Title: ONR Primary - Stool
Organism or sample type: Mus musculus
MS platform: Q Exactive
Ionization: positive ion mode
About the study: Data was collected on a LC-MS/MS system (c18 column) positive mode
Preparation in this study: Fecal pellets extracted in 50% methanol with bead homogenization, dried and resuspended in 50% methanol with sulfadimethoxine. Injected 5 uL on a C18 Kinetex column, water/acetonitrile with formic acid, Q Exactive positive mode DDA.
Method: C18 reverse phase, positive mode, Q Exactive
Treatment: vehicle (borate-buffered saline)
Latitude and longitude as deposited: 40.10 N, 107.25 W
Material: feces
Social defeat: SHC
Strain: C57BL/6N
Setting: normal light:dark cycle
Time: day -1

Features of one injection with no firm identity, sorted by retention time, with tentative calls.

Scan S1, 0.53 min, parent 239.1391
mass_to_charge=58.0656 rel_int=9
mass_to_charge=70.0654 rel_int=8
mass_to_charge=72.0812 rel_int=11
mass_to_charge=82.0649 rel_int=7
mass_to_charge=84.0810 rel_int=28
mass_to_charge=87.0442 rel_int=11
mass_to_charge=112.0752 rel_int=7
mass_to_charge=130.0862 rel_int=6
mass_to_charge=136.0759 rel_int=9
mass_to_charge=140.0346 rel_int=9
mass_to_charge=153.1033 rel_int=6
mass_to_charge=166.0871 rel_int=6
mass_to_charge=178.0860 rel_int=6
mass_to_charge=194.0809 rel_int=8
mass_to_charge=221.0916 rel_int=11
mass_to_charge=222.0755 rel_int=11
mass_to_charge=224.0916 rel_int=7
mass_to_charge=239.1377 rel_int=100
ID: Composition C12H19N2O3+; not identified further. This scan alone may not settle the call.
Candidates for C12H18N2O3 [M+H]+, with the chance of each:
- NCCCNC(Cc1ccc(O)cc1)C(=O)O: 0.34
- 6-amino-2-(4-hydroxyanilino)hexanoic acid, NCCCCC(Nc1ccc(O)cc1)C(=O)O: 0.07
- other: 0.59

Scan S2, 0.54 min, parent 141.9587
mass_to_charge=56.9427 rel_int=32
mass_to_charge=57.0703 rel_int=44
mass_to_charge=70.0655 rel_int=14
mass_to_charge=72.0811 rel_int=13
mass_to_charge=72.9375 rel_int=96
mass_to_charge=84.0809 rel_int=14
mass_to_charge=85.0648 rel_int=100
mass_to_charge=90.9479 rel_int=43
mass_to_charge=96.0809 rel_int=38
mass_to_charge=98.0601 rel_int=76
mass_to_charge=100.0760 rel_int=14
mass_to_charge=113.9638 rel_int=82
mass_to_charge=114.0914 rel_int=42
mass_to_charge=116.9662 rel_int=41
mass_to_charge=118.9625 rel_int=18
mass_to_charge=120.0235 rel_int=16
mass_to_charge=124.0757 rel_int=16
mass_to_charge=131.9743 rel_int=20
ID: Probably not a sample metabolite as such: iron adduct ion, FeC3H4NO2+. This scan alone may not settle the call.

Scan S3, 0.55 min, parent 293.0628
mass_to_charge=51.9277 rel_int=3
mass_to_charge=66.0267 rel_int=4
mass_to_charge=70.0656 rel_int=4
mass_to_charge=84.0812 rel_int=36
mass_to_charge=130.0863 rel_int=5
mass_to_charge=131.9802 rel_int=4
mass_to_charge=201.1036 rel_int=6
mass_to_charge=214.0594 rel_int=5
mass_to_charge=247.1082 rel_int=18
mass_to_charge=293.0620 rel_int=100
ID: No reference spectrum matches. No confident formula. By mass alone: 130.0863 C6H12NO2+, 84.0812 C5H10N+, 70.0656 C4H8N+.

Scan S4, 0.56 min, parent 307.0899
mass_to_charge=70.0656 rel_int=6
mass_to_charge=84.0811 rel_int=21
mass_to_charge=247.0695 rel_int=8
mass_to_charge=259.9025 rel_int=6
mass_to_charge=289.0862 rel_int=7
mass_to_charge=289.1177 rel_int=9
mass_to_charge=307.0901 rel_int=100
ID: Tentative composition C12H16N2NaO6+. This scan alone may not settle the call.

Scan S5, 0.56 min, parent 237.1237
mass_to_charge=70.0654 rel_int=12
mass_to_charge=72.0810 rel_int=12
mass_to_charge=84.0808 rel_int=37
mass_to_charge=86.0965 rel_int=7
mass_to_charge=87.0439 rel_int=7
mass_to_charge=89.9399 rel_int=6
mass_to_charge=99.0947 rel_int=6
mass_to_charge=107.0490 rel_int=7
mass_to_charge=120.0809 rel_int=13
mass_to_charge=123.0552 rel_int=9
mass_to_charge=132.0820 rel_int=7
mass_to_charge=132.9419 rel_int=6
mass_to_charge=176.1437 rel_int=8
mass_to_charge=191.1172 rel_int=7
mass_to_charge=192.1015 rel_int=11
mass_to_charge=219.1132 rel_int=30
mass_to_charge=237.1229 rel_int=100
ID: Likely formula C12H16N2O3 ([M+H]+, ion C12H17N2O3+).

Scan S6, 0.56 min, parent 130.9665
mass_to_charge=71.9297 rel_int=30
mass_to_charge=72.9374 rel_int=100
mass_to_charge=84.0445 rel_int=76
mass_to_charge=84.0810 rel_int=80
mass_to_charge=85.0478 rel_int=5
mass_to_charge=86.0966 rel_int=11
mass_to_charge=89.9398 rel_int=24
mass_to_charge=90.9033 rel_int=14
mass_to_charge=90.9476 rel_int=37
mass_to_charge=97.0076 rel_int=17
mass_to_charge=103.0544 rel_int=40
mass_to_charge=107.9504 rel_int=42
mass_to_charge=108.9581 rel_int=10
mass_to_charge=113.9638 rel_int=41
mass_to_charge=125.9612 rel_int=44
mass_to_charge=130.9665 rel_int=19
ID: Probably not a sample metabolite as such: iron adduct ion, FeC2H5NO2+.

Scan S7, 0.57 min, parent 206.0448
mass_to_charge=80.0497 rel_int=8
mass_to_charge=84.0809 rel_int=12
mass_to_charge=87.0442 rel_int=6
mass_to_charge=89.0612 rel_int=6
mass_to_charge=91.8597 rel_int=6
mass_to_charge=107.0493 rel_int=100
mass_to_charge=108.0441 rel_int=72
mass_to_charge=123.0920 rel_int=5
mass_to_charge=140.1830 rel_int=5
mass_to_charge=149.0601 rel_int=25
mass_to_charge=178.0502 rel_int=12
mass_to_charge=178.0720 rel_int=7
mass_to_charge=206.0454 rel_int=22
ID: Tentative composition C10H8NO4+.
Candidates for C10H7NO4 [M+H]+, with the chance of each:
- xanthurenic acid, O=C(O)c1cc(O)c2cccc(O)c2n1: 0.42
- other: 0.58

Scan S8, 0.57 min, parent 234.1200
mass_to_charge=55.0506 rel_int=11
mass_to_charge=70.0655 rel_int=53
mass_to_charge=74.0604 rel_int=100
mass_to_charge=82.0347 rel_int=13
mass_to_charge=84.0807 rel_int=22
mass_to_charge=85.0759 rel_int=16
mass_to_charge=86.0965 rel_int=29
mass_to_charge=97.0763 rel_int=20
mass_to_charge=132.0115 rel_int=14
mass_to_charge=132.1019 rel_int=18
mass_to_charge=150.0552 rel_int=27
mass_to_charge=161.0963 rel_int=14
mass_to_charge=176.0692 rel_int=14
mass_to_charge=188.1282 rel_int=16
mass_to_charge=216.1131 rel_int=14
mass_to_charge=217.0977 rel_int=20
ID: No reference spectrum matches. Formula candidates: C7H16N5O4+ (score 0.42, explains 53%). By mass alone: 132.1019 C6H14NO2+, 97.0763 C5H9N2+, 86.0965 C5H12N+, 85.0759 C4H9N2+, 84.0807 C5H10N+, 74.0604 C3H8NO+, 70.0655 C4H8N+.

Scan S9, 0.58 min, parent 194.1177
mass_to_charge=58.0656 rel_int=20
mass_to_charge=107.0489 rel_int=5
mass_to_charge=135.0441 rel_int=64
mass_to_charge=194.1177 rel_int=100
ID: [M]+ of C11H16NO2; best candidate, uncertain: (4-carboxyphenyl)methyl-trimethylazanium, C[N+](C)(C)Cc1ccc(C(=O)O)cc1.
Candidates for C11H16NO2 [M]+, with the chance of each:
- (4-carboxyphenyl)methyl-trimethylazanium, C[N+](C)(C)Cc1ccc(C(=O)O)cc1: 0.58
- (3-carboxyphenyl)methyl-trimethylazanium, C[N+](C)(C)Cc1cccc(C(=O)O)c1: 0.06
- other: 0.36

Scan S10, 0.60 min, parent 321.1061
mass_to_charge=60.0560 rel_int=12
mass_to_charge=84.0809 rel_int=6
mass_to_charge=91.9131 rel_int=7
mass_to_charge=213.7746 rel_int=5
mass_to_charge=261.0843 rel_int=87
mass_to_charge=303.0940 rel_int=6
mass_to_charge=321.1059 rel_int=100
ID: Tentative composition C13H18N2NaO6+. This scan alone may not settle the call.

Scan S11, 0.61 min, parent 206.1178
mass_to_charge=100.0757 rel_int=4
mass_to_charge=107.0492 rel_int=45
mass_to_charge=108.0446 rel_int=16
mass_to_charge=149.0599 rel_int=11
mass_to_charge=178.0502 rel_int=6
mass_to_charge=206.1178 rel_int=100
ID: Likely formula C12H15NO2 ([M+H]+, ion C12H16NO2+).
Candidates, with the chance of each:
- N-cyclopropyl-3-(4-hydroxyphenyl)propanamide, O=C(CCc1ccc(O)cc1)NC1CC1 as [M+H]+: 0.26
- O=C(CCc1ccc(O)cc1)NCCCO as [M+H-H2O]+ (in silico): 0.03
- other: 0.71

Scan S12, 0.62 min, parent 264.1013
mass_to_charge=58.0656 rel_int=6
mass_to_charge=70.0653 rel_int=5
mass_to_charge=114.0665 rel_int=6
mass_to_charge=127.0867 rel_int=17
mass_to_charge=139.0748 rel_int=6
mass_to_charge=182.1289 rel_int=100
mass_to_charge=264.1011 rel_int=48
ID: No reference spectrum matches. Formula candidates: C9H18N3O4S+ (score 0.69, explains 81%). By mass alone: 127.0867 C6H11N2O+, 114.0665 C4H8N3O+, 58.0656 C3H8N+.

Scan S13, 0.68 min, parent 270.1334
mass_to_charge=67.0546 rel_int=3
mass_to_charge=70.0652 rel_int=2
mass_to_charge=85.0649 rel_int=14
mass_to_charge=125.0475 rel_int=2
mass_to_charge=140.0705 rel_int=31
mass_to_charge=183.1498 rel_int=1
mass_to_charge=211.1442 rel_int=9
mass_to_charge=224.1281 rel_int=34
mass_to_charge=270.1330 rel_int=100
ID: Tentative composition C13H20NO5+. This scan alone may not settle the call.

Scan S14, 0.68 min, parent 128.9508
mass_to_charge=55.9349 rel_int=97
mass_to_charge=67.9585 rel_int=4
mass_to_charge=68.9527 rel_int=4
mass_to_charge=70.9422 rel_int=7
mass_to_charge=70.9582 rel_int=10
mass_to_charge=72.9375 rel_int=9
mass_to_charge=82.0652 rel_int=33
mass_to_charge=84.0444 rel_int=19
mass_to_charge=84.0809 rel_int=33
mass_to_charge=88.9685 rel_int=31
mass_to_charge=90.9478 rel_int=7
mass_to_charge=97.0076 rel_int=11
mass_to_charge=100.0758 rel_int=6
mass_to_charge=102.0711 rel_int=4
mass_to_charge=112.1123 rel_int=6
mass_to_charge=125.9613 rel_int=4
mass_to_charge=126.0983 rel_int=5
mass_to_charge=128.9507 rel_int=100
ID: Reads as inorganic or metal-containing ion.

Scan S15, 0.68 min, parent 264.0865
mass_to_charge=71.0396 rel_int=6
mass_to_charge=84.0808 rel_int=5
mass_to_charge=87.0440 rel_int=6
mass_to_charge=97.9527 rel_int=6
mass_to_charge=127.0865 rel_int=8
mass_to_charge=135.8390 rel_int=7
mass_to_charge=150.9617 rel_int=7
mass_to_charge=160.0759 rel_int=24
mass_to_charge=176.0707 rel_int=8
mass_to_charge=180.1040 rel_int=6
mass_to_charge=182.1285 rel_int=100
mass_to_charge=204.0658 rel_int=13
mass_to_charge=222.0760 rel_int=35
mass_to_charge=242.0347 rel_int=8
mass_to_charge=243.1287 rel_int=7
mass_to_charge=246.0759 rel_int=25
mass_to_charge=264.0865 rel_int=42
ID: Tentative composition C13H14NO5+. This ion alone may not settle the call.

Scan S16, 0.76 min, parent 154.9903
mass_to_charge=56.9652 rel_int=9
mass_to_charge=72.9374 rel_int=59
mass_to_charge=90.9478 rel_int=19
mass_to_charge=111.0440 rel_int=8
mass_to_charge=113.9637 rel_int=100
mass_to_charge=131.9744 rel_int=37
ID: Reads as inorganic or metal-containing ion.

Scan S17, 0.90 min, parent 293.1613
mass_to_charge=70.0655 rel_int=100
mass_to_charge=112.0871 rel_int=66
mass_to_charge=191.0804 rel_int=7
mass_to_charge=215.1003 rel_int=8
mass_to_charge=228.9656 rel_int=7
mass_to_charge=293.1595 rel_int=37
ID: Likely formula C14H20N4O3 ([M+H]+, ion C14H21N4O3+). This scan alone may not settle the call.

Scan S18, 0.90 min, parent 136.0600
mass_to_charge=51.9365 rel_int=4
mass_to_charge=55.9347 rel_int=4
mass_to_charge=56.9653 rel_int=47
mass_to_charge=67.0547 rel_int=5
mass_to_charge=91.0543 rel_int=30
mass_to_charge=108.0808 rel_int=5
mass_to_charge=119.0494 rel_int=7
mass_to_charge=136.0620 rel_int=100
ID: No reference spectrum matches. No confident formula. By mass alone: 67.0547 C5H7+.

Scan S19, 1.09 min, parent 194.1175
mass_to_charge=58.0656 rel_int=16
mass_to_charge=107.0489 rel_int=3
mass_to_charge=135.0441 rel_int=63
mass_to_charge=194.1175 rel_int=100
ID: [M]+ of C11H16NO2; best candidate, uncertain: (4-carboxyphenyl)methyl-trimethylazanium, C[N+](C)(C)Cc1ccc(C(=O)O)cc1.
Candidates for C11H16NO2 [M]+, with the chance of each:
- (4-carboxyphenyl)methyl-trimethylazanium, C[N+](C)(C)Cc1ccc(C(=O)O)cc1: 0.58
- (3-carboxyphenyl)methyl-trimethylazanium, C[N+](C)(C)Cc1cccc(C(=O)O)c1: 0.06
- other: 0.36

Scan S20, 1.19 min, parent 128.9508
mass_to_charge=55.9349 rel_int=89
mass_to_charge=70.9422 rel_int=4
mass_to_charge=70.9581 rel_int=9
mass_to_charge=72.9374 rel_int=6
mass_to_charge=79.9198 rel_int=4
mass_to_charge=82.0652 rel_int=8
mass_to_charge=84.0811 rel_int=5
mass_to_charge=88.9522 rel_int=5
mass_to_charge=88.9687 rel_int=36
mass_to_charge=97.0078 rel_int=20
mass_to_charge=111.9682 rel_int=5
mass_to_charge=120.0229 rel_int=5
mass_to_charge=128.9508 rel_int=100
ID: Reads as inorganic or metal-containing ion.

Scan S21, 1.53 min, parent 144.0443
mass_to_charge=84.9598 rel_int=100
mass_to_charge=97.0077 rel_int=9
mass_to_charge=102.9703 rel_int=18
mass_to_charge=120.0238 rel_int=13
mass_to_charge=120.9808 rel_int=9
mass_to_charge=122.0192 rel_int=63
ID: Tentative composition C9H6NO+. This scan alone may not settle the call. Much of the strong signal is not assigned to this ion.

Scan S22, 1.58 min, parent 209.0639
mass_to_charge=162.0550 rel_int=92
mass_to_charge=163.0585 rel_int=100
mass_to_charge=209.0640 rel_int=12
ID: Composition C10H10NO4+; not identified further. What was isolated is the M+1 isotope of that ion.

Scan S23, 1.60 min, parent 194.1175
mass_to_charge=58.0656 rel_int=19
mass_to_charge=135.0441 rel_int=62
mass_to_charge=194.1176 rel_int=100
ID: [M]+ of C11H16NO2; best candidate, uncertain: (4-carboxyphenyl)methyl-trimethylazanium, C[N+](C)(C)Cc1ccc(C(=O)O)cc1.
Candidates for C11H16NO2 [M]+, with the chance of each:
- (4-carboxyphenyl)methyl-trimethylazanium, C[N+](C)(C)Cc1ccc(C(=O)O)cc1: 0.58
- (3-carboxyphenyl)methyl-trimethylazanium, C[N+](C)(C)Cc1cccc(C(=O)O)c1: 0.06
- other: 0.36

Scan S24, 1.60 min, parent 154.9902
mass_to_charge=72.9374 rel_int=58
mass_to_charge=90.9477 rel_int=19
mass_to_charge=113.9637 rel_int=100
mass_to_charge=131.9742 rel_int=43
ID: Reads as inorganic or metal-containing ion.

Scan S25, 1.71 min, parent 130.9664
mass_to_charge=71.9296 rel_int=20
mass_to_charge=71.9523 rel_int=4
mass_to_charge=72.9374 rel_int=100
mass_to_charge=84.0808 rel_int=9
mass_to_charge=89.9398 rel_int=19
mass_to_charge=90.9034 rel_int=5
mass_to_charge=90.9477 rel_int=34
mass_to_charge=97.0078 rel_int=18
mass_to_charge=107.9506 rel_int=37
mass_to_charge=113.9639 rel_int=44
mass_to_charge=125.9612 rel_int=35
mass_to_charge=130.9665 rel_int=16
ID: Reads as inorganic or metal-containing ion.
